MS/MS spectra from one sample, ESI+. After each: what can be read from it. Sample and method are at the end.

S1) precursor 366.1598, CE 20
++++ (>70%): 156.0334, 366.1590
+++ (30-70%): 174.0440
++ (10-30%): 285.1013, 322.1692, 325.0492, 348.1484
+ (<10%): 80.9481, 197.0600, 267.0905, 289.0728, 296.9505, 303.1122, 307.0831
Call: Neutral losses: H2O to 348.1484, CO2 to 322.1692. Ranked ion formulas (unconfirmed): C15H30NO5P2+ 0.10.

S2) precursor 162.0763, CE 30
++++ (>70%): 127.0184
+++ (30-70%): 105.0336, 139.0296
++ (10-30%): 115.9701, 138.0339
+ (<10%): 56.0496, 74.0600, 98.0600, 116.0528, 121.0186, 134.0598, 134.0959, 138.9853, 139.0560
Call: Ion formula probably C6H12NO4+. Some main peaks are unassigned, so the spectrum may be mixed.

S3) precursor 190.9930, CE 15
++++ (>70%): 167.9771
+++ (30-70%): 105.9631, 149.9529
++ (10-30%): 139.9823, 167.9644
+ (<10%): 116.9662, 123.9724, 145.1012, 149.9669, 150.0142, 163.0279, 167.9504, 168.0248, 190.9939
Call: Likely inorganic or metal-containing ion. Confidence 0.80.

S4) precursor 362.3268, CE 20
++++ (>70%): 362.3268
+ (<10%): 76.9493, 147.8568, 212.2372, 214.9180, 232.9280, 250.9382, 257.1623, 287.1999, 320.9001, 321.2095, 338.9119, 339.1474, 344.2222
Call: Ion formula probably C20H44NO4+. This spectrum alone may not be enough to confirm it.

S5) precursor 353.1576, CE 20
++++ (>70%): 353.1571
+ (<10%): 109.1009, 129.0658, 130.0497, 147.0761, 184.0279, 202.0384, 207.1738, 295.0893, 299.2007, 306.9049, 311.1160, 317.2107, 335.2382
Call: Ion formula probably C16H26NaO7+. This ion alone may not settle the call.

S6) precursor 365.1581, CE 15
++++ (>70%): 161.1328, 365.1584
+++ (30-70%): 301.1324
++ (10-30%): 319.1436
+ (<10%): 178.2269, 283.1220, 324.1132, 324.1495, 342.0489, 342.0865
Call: Likely heptaethylene glycol, OCCOCCOCCOCCOCCOCCOCCO (C14H30O8, [M+K]+). Likely class: Organooxygen compounds. This ion alone may not settle the call. Confidence 0.84.
Fragment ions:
  161.1328 C12H17+
  365.1584 precursor

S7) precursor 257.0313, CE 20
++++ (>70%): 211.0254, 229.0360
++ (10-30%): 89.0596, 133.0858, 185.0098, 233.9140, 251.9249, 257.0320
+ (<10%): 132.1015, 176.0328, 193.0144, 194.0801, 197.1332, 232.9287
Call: Neutral losses: CO to 229.0360, CH2O2 to 211.0254. Low-mass fragments fit 133.0858 C6H13O3+, 89.0596 C4H9O2+.

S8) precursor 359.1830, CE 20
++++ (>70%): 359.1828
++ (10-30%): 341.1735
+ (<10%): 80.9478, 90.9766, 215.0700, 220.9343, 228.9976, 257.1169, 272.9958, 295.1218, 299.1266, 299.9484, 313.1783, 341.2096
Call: Neutral losses: H2O to 341.1735.

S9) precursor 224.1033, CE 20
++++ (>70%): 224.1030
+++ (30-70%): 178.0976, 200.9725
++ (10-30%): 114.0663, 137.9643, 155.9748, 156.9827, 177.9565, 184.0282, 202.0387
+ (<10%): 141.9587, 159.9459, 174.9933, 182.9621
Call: Ion formula probably C10H14N3O3+.

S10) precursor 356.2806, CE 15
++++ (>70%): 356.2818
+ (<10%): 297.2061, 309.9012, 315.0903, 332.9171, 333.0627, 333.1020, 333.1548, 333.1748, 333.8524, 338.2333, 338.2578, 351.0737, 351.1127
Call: Ion formula probably C20H38NO4+. A better scan would help confirm this.

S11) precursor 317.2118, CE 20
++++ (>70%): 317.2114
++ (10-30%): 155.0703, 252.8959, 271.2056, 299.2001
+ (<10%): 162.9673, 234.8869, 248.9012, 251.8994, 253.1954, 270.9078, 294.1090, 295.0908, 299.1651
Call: C20H29O3+; most likely C20H28O3 as [M+H]+. No structure assigned.

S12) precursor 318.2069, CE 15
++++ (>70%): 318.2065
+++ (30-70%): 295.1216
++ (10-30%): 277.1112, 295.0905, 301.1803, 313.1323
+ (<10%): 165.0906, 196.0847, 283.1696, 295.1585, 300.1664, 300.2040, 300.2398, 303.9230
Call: Ion formula probably C19H28NO3+.

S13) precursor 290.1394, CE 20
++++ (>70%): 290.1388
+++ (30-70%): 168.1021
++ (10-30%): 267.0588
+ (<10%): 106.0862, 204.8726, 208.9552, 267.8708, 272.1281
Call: Ion formula probably C16H20NO4+. This spectrum alone may not be enough to confirm it. Confidence 0.52.
Chance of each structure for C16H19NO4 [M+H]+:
  Benzoylecgonine, CN1C2CCC1C(C(=O)O)C(OC(=O)c1ccccc1)C2 11%
  Norcocaine, COC(=O)C1C2CCC(CC1OC(=O)c1ccccc1)N2 3%
  other 86%
Fragment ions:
  106.0862 C4H12NO2+
  168.1021 C9H14NO2+
  272.1281 C16H18NO3+ (H2O lost)
  290.1388 precursor

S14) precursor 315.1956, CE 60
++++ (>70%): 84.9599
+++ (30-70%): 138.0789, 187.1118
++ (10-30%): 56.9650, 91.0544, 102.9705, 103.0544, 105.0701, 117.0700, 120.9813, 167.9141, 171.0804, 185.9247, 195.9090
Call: Ion formula C20H27O3+; adduct and structure open. Some main peaks are unassigned, so the spectrum may be mixed.

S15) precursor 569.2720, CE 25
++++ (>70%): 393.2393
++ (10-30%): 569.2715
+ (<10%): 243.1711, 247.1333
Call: C27H41N2O11+; most likely C27H40N2O11 as [M+H]+. No structure assigned. Confidence 0.75.
Fragment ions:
  243.1711 C12H23N2O3+
  247.1333 C15H19O3+
  393.2393 C21H33N2O5+
  569.2715 precursor

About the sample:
Organism listed for the study: Homo sapiens
Title: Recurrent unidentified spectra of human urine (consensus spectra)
